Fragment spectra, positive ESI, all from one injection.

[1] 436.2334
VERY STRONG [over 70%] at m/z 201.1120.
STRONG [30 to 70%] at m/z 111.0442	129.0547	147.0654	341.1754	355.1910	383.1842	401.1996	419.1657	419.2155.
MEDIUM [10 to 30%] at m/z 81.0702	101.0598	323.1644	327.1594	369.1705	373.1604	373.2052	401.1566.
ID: Best ion formula, uncertain: C23H34NO7+. Retention time: 7.3 min.
Peak assignments: m/z 81.0702 C6H9+; m/z 101.0598 C5H9O2+; m/z 111.0442 C6H7O2+; m/z 129.0547 C6H9O3+; m/z 147.0654 C6H11O4+; m/z 201.1120 C10H17O4+; m/z 323.1644 C21H23O3+; m/z 327.1594 C20H23O4+; m/z 341.1754 C21H25O4+ loss of C2H9NO3; m/z 355.1910 C22H27O4+ loss of CH7NO3; m/z 369.1705 C22H25O5+ loss of CH9NO2

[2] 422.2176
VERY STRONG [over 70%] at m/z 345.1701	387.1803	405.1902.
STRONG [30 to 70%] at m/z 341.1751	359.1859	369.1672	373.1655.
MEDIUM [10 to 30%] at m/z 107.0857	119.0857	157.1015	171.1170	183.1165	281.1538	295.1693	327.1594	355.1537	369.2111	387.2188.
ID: Ion C22H32NO7+, likely [M+NH4]+ of C22H28O7; structure open. Retention time: 7.7 min.
Peak assignments: m/z 107.0857 C8H11+; m/z 119.0857 C9H11+; m/z 157.1015 C12H13+; m/z 171.1170 C13H15+; m/z 183.1165 C14H15+; m/z 281.1538 C19H21O2+; m/z 295.1693 C20H23O2+; m/z 327.1594 C20H23O4+ loss of C2H9NO3; m/z 341.1751 C21H25O4+ loss of CH7NO3; m/z 345.1701 C20H25O5+ loss of C2H7NO2; m/z 355.1537 C21H23O5+ loss of CH9NO2; m/z 359.1859 C21H27O5+ loss of CH5NO2; m/z 373.1655 C21H25O6+ loss of CH7NO; m/z 387.1803 C22H27O6+ loss of H2O + NH3; m/z 405.1902 C22H29O7+ loss of NH3

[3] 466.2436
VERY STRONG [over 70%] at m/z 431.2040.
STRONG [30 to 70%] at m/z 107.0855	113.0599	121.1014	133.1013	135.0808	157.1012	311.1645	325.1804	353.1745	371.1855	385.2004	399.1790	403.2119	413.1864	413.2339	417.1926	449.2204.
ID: Ion C24H36NO8+, likely [M+NH4]+ of C24H32O8; structure open. Retention time: 8.0 min.
Peak assignments: m/z 107.0855 C8H11+; m/z 113.0599 C6H9O2+; m/z 121.1014 C9H13+; m/z 133.1013 C10H13+; m/z 135.0808 C9H11O+; m/z 157.1012 C12H13+; m/z 325.1804 C21H25O3+; m/z 353.1745 C22H25O4+; m/z 371.1855 C22H27O5+ loss of C2H9NO3; m/z 385.2004 C23H29O5+ loss of CH7NO3; m/z 403.2119 C23H31O6+ loss of CH5NO2

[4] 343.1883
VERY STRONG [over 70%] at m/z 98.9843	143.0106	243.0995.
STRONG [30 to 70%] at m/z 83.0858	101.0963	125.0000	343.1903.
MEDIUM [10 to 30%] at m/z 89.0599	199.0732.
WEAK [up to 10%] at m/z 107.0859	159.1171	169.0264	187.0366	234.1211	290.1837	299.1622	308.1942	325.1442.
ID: [M+H]+ of C14H31O7P; best candidate, uncertain: bis(2-butoxyethyl) 2-hydroxyethyl phosphate, CCCCOCCOP(=O)(OCCO)OCCOCCCC. Likely class: Organic phosphoric acids and derivatives. Retention time: 8.0 min.
Ranked candidates for C14H31O7P [M+H]+: bis(2-butoxyethyl) 2-hydroxyethyl phosphate, CCCCOCCOP(=O)(OCCO)OCCOCCCC 0.61; CCCCOCCOCCOP(=O)(O)OCCOCCCC (in silico) 0.05; none of these 0.34
Peak assignments: m/z 83.0858 C6H11+; m/z 89.0599 C4H9O2+; m/z 98.9843 H4O4P+; m/z 101.0963 C6H13O+; m/z 107.0859 C8H11+; m/z 125.0000 C2H6O4P+; m/z 143.0106 C2H8O5P+; m/z 159.1171 C12H15+; m/z 169.0264 C4H10O5P+; m/z 187.0366 C4H12O6P+; m/z 199.0732 C6H16O5P+; m/z 243.0995 C8H20O6P+; m/z 299.1622 C12H28O6P+ loss of C2H4O; m/z 343.1903 precursor

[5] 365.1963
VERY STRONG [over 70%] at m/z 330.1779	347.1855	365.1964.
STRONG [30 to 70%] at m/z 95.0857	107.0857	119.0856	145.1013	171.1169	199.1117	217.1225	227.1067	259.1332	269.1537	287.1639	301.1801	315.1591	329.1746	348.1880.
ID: Ion C20H29O6+, likely [M+H]+ of C20H28O6; structure open. Retention time: 7.6 min.
Ranked candidates for C20H28O6 [M+H]+: Cinncassiol C2, CC(C)C1=CC(=O)C2(C)CC3(O)OC4(C(=O)C13C)C(O)C(C)CCC24O 0.04; CC12CCCC34COC(C)(CC(OC1=O)C23)C41CCC2(COC(O)C2)O1 0.04; CC1=C(C(C)C)CC2(O)C3(C)CC(=O)OC4(C(=O)C(C)CCC34O)C12O 0.03; none of these 0.89
Peak assignments: m/z 95.0857 C7H11+; m/z 107.0857 C8H11+; m/z 119.0856 C9H11+; m/z 145.1013 C11H13+; m/z 171.1169 C13H15+; m/z 199.1117 C14H15O+; m/z 217.1225 C14H17O2+; m/z 259.1332 C16H19O3+; m/z 269.1537 C18H21O2+ loss of C2H8O4; m/z 287.1639 C18H23O3+ loss of C2H6O3; m/z 301.1801 C19H25O3+ loss of CH2O2 + H2O; m/z 315.1591 C19H23O4+ loss of CH6O2; m/z 329.1746 C20H25O4+ loss of 2 H2O; m/z 347.1855 C20H27O5+ loss of H2O; m/z 365.1964 precursor

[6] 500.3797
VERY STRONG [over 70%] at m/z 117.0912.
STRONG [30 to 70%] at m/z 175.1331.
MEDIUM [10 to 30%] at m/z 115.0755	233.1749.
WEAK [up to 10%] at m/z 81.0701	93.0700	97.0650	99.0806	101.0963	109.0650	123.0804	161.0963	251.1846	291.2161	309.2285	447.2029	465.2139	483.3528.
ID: [M+NH4]+ of C24H50O9, probably PPG (8), CC(O)COC(C)COC(C)COC(C)COC(C)COC(C)COC(C)COC(C)CO. Likely class: Organooxygen compounds. Retention time: 7.6 min.
Ranked candidates for C24H50O9 [M+NH4]+: PPG (8), CC(O)COC(C)COC(C)COC(C)COC(C)COC(C)COC(C)COC(C)CO 0.74; OCCCOCCCOCCCOCCCOCCCOCCCOCCCOCCCO 0.05; CC(O)COC(C)COC(C)COC(C)COCC(C)OCC(C)OCC(C)OCC(C)O 0.04; none of these 0.17
Peak assignments: m/z 101.0963 C6H13O+; m/z 115.0755 C6H11O2+; m/z 117.0912 C6H13O2+; m/z 175.1331 C9H19O3+; m/z 233.1749 C12H25O4+; m/z 483.3528 C24H51O9+ loss of NH3

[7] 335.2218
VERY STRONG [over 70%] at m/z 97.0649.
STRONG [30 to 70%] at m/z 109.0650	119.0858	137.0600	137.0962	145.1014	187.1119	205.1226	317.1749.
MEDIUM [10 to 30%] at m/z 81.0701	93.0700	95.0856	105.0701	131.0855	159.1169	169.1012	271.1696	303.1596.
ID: Ion C20H31O4+, likely [M+H]+ of C20H30O4; structure open. Retention time: 7.6 min.
Peak assignments: m/z 81.0701 C6H9+; m/z 93.0700 C7H9+; m/z 95.0856 C7H11+; m/z 97.0649 C6H9O+; m/z 105.0701 C8H9+; m/z 109.0650 C7H9O+; m/z 119.0858 C9H11+; m/z 131.0855 C10H11+; m/z 137.0600 C8H9O2+; m/z 137.0962 C9H13O+; m/z 145.1014 C11H13+; m/z 159.1169 C12H15+; m/z 169.1012 C13H13+; m/z 187.1119 C13H15O+; m/z 205.1226 C13H17O2+; m/z 271.1696 C18H23O2+ loss of C2H8O2

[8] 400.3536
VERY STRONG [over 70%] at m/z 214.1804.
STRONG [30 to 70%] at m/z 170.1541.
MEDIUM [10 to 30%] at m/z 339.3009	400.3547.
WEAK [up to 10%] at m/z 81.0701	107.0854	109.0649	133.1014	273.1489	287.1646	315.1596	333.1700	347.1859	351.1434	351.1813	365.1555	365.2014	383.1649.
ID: Ion C22H46N3O3+, likely [M+H]+ of C22H45N3O3; structure open. Retention time: 8.1 min.
Ranked candidates for C22H45N3O3 [M+H]+: CCCCCCCC(=O)NCCN(CCO)CCNC(=O)CCCCCCC 0.25; none of these 0.75
Peak assignments: m/z 109.0649 C7H9O+; m/z 133.1014 C10H13+; m/z 170.1541 C10H20NO+; m/z 214.1804 C12H24NO2+; m/z 339.3009 C20H39N2O2+ loss of C2H7NO; m/z 400.3547 precursor

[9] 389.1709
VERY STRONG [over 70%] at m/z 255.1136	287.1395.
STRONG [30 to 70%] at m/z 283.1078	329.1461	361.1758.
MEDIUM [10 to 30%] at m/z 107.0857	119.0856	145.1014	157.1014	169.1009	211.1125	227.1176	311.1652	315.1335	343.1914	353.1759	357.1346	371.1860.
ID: Ion C20H25N2O6+, likely [M+H]+ of C20H24N2O6; structure open. Retention time: 7.6 min.
Peak assignments: m/z 107.0857 C8H11+; m/z 119.0856 C9H11+; m/z 145.1014 C11H13+; m/z 157.1014 C12H13+; m/z 169.1009 C13H13+; m/z 211.1125 C15H15O+; m/z 227.1176 C14H15N2O+; m/z 255.1136 C15H15N2O2+; m/z 283.1078 C16H15N2O3+; m/z 287.1395 C16H19N2O3+; m/z 315.1335 C17H19N2O4+ loss of C3H6O2; m/z 361.1758 C19H25N2O5+ loss of CO

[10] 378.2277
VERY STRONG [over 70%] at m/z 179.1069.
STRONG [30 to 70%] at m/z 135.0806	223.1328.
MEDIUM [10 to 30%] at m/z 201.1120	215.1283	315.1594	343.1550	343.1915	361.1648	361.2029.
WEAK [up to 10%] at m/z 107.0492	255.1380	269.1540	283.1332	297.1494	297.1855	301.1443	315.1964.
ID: Tentatively CC(C)(c1ccc(OCCO)cc1)c1ccc(OCCOCCO)cc1 or a related isomer (C21H28O5, [M+NH4]+). Likely class: Benzene and substituted derivatives. Retention time: 8.0 min.
Ranked candidates for C21H28O5 [M+NH4]+: CC(C)(c1ccc(OCCO)cc1)c1ccc(OCCOCCO)cc1 0.37; none of these 0.63
Peak assignments: m/z 107.0492 C7H7O+; m/z 135.0806 C9H11O+; m/z 179.1069 C11H15O2+; m/z 201.1120 C10H17O4+; m/z 215.1283 C11H19O4+; m/z 223.1328 C13H19O3+; m/z 269.1540 C18H21O2+; m/z 283.1332 C18H19O3+ loss of C3H13NO2; m/z 297.1494 C19H21O3+ loss of C2H11NO2; m/z 297.1855 C20H25O2+ loss of CH7NO3; m/z 301.1443 C18H21O4+ loss of C3H11NO; m/z 315.1594 C19H23O4+ loss of C2H9NO; m/z 315.1964 C20H27O3+ loss of CH5NO2; m/z 343.1915 C21H27O4+ loss of H2O + NH3

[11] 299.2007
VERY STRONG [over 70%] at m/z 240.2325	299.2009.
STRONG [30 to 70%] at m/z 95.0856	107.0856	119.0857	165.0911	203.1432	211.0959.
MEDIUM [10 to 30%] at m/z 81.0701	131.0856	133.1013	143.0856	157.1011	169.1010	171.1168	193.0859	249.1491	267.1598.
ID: The ion is C20H27O2+. Retention time: 8.1 min.
Peak assignments: m/z 81.0701 C6H9+; m/z 95.0856 C7H11+; m/z 107.0856 C8H11+; m/z 119.0857 C9H11+; m/z 131.0856 C10H11+; m/z 133.1013 C10H13+; m/z 143.0856 C11H11+; m/z 157.1011 C12H13+; m/z 165.0911 C10H13O2+; m/z 169.1010 C13H13+; m/z 171.1168 C13H15+; m/z 203.1432 C14H19O+ loss of C6H8O; m/z 299.2009 precursor

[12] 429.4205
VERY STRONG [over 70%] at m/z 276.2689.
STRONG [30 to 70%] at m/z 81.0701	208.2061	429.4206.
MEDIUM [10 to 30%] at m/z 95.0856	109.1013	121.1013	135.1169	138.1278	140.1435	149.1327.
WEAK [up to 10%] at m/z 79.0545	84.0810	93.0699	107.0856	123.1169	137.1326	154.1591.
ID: Tentatively CC(C)=CCNCCCCN(CC=C(C)C)CC1C(C)=CCC2C(C)(C)CCCC12C or a related isomer (C29H52N2, [M+H]+). Retention time: 8.0 min.
Ranked candidates for C29H52N2 [M+H]+: CC(C)=CCNCCCCN(CC=C(C)C)CC1C(C)=CCC2C(C)(C)CCCC12C 0.19; CC(C)=CCCC(C)=CCCC(C)=CCNCCCCNCC=C(C)CCC=C(C)C (in silico) 0.10; none of these 0.71
Peak assignments: m/z 79.0545 C6H7+; m/z 81.0701 C6H9+; m/z 84.0810 C5H10N+; m/z 93.0699 C7H9+; m/z 95.0856 C7H11+; m/z 107.0856 C8H11+; m/z 109.1013 C8H13+; m/z 121.1013 C9H13+; m/z 123.1169 C9H15+; m/z 135.1169 C10H15+; m/z 137.1326 C10H17+; m/z 138.1278 C9H16N+; m/z 140.1435 C9H18N+; m/z 149.1327 C11H17+; m/z 154.1591 C10H20N+; m/z 208.2061 C14H26N+; m/z 276.2689 C19H34N+; m/z 429.4206 precursor

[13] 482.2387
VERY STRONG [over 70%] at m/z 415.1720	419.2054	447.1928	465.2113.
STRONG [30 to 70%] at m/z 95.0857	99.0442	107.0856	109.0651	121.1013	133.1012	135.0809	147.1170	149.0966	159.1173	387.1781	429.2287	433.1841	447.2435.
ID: Ion C24H36NO9+, likely [M+NH4]+ of C24H32O9; structure open. A better scan would help confirm this. Retention time: 7.8 min.
Peak assignments: m/z 95.0857 C7H11+; m/z 99.0442 C5H7O2+; m/z 107.0856 C8H11+; m/z 109.0651 C7H9O+; m/z 121.1013 C9H13+; m/z 133.1012 C10H13+; m/z 135.0809 C9H11O+; m/z 147.1170 C11H15+; m/z 149.0966 C10H13O+; m/z 159.1173 C12H15+; m/z 465.2113 C24H33O9+ loss of NH3

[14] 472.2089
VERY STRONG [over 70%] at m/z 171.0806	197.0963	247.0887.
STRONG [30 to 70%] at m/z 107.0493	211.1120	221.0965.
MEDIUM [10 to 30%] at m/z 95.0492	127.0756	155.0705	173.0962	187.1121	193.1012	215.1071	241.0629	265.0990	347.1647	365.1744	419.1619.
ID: Best ion formula, uncertain: C23H35ClNO7+. Retention time: 7.5 min.
Peak assignments: m/z 95.0492 C6H7O+; m/z 107.0493 C7H7O+; m/z 127.0756 C7H11O2+; m/z 155.0705 C8H11O3+; m/z 171.0806 C12H11O+; m/z 173.0962 C12H13O+; m/z 187.1121 C13H15O+; m/z 193.1012 C15H13+; m/z 197.0963 C14H13O+; m/z 211.1120 C15H15O+; m/z 215.1071 C14H15O2+; m/z 221.0965 C16H13O+; m/z 241.0629 C12H14ClO3+; m/z 247.0887 C15H16ClO+; m/z 265.0990 C15H18ClO2+; m/z 347.1647 C20H26ClNO2+•; m/z 419.1619 C23H28ClO5+ loss of 2 H2O + NH3

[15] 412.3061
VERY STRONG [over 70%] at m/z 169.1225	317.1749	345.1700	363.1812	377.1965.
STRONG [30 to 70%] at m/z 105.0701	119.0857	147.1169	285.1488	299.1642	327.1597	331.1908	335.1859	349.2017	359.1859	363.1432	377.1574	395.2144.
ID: The ion is C23H42NO5+. A better scan would help confirm this. Some main peaks are unassigned, so the spectrum may be mixed. Retention time: 8.0 min.

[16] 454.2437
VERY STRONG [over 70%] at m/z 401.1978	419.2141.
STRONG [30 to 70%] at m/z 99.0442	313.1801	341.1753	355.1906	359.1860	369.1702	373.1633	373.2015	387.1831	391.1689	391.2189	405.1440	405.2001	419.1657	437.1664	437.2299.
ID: Ion C23H36NO8+, likely [M+NH4]+ of C23H32O8; structure open. Retention time: 7.3 min.
Peak assignments: m/z 99.0442 C5H7O2+; m/z 313.1801 C20H25O3+; m/z 341.1753 C21H25O4+; m/z 355.1906 C22H27O4+ loss of CH9NO4; m/z 359.1860 C21H27O5+ loss of C2H9NO3; m/z 369.1702 C22H25O5+ loss of CH11NO3; m/z 373.2015 C22H29O5+ loss of CH7NO3

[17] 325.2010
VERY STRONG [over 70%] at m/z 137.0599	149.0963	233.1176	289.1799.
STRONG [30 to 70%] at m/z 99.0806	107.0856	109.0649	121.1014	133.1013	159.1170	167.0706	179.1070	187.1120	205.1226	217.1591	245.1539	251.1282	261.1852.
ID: Ion C18H29O5+, likely [M+H]+ of C18H28O5; structure open. Retention time: 8.0 min.
Peak assignments: m/z 99.0806 C6H11O+; m/z 107.0856 C8H11+; m/z 109.0649 C7H9O+; m/z 121.1014 C9H13+; m/z 133.1013 C10H13+; m/z 137.0599 C8H9O2+; m/z 149.0963 C10H13O+; m/z 159.1170 C12H15+; m/z 167.0706 C9H11O3+; m/z 179.1070 C11H15O2+; m/z 205.1226 C13H17O2+; m/z 217.1591 C15H21O+; m/z 245.1539 C16H21O2+ loss of C2H8O3; m/z 251.1282 C14H19O4+ loss of C4H10O; m/z 261.1852 C17H25O2+ loss of CH2O2 + H2O; m/z 289.1799 C18H25O3+ loss of 2 H2O

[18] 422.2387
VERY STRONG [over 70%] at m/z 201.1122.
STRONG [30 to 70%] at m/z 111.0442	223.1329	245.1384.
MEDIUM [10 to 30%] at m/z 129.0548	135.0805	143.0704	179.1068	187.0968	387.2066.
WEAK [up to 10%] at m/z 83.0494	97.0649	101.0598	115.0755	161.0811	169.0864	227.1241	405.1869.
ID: Ion C19H36NO9+, likely [M+NH4]+ of C19H32O9; structure open. A better scan would help confirm this. Retention time: 8.1 min.
Peak assignments: m/z 83.0494 C5H7O+; m/z 101.0598 C5H9O2+; m/z 111.0442 C6H7O2+; m/z 115.0755 C6H11O2+; m/z 129.0548 C6H9O3+; m/z 135.0805 C9H11O+; m/z 143.0704 C7H11O3+; m/z 169.0864 C9H13O3+; m/z 179.1068 C11H15O2+; m/z 187.0968 C9H15O4+; m/z 201.1122 C10H17O4+; m/z 223.1329 C13H19O3+; m/z 245.1384 C12H21O5+

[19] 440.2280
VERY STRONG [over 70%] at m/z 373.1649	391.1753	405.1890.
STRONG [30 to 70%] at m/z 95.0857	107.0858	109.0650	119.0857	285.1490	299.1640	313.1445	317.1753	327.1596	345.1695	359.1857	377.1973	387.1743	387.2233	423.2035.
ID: Ion C22H34NO8+, likely [M+NH4]+ of C22H30O8; structure open. Retention time: 8.0 min.
Peak assignments: m/z 95.0857 C7H11+; m/z 107.0858 C8H11+; m/z 109.0650 C7H9O+; m/z 119.0857 C9H11+; m/z 299.1640 C19H23O3+; m/z 313.1445 C19H21O4+; m/z 317.1753 C19H25O4+; m/z 327.1596 C20H23O4+; m/z 345.1695 C20H25O5+ loss of C2H9NO3; m/z 359.1857 C21H27O5+ loss of CH7NO3; m/z 373.1649 C21H25O6+ loss of CH9NO2; m/z 377.1973 C21H29O6+ loss of CH5NO2; m/z 391.1753 C21H27O7+ loss of CH7NO

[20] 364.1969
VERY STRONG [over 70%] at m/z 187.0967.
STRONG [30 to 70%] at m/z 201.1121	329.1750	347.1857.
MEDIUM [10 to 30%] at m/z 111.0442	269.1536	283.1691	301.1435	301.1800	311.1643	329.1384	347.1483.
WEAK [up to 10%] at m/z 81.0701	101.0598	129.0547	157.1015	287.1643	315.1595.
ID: Best ion formula, uncertain: C16H30NO8+. Retention time: 7.5 min.

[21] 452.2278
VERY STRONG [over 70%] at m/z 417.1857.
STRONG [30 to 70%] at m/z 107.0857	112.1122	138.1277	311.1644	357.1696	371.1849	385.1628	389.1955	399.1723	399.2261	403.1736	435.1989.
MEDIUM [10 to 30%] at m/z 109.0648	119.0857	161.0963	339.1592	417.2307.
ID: The ion is C23H34NO8+. Retention time: 7.9 min.
Peak assignments: m/z 107.0857 C8H11+; m/z 109.0648 C7H9O+; m/z 119.0857 C9H11+; m/z 161.0963 C11H13O+; m/z 311.1644 C20H23O3+; m/z 339.1592 C21H23O4+; m/z 357.1696 C21H25O5+ loss of C2H9NO3; m/z 371.1849 C22H27O5+ loss of CH7NO3; m/z 389.1955 C22H29O6+ loss of CH5NO2; m/z 399.2261 C20H33NO7+•

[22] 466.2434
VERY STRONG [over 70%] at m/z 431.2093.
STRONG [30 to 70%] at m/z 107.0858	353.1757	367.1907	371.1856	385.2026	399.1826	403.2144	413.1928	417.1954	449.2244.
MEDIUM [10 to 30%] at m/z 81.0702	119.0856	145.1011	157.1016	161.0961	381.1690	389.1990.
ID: Ion C24H36NO8+, likely [M+NH4]+ of C24H32O8; structure open. Retention time: 7.7 min.
Peak assignments: m/z 81.0702 C6H9+; m/z 107.0858 C8H11+; m/z 119.0856 C9H11+; m/z 145.1011 C11H13+; m/z 157.1016 C12H13+; m/z 161.0961 C11H13O+; m/z 353.1757 C22H25O4+; m/z 367.1907 C23H27O4+ loss of CH9NO4; m/z 371.1856 C22H27O5+ loss of C2H9NO3; m/z 381.1690 C23H25O5+ loss of CH11NO3

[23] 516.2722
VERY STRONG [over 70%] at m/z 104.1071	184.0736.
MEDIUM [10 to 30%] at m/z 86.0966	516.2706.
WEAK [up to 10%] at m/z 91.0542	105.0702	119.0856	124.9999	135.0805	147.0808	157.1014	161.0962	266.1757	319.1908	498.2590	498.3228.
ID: Tentatively the lipid LPC 17:5;O (C25H42NO8P, [M+H]+). Retention time: 7.3 min.
Peak assignments: m/z 86.0966 C5H12N+; m/z 104.1071 C5H14NO+; m/z 124.9999 C2H6O4P+; m/z 184.0736 C5H15NO4P+; m/z 266.1757 C15H24NO3+; m/z 516.2706 precursor

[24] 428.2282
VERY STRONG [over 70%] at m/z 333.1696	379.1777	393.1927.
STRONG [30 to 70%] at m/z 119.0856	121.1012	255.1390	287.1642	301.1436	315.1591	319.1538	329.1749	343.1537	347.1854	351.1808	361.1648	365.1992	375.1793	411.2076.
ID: Ion C21H34NO8+, likely [M+NH4]+ of C21H30O8; structure open. Retention time: 7.6 min.
Peak assignments: m/z 119.0856 C9H11+; m/z 121.1012 C9H13+; m/z 287.1642 C18H23O3+; m/z 301.1436 C18H21O4+; m/z 315.1591 C19H23O4+; m/z 319.1538 C18H23O5+; m/z 329.1749 C20H25O4+ loss of CH9NO4; m/z 333.1696 C19H25O5+ loss of C2H9NO3; m/z 343.1537 C20H23O5+ loss of CH11NO3; m/z 347.1854 C20H27O5+ loss of CH7NO3; m/z 351.1808 C19H27O6+ loss of C2H7NO2; m/z 361.1648 C20H25O6+ loss of CH9NO2

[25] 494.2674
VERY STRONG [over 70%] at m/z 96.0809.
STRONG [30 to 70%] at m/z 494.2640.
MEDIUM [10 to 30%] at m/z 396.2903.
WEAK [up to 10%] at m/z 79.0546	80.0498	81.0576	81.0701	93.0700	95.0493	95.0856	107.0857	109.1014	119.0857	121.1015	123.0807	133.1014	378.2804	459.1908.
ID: Losses from the precursor: H3PO4 to 396.2903. Ranked ion formulas (unconfirmed): C26H41NO6P+, score 0.72. If right, neutral C26H40NO6P, [M+H]+. If C26H41NO6P+: assigned ions: 396.2903 C26H38NO2+, 119.0857 C9H11+, 96.0809 C6H10N+, 95.0493 C6H7O+. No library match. Retention time: 7.5 min.

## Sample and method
Source given for the study: Ocean Environmental Samples
MS platform: Q Exactive
Method: Q Exactive
Study: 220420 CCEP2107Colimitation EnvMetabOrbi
Keywords: Ocean
